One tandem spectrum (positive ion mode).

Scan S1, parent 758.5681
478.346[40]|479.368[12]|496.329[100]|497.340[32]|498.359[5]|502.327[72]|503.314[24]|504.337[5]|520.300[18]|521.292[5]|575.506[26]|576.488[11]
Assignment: Tentative composition C42H81NO8P+. Observed at 13.2 min.
Peak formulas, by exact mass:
- 479.368 C29H52O3P+
- 497.340 C28H50O5P+
- 498.359 C24H53NO7P+
- 502.327 C26H49NO6P+
- 503.314 C26H48O7P+
- 520.300 C25H47NO8P+
- 575.506 C37H67O4+ (loss of C5H14NO4P)

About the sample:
Instrument: LTQ Orbitrap Velos (Thermo Scientific)
Preparation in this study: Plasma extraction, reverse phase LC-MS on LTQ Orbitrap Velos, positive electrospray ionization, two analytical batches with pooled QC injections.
Run type: pooled QC
Title: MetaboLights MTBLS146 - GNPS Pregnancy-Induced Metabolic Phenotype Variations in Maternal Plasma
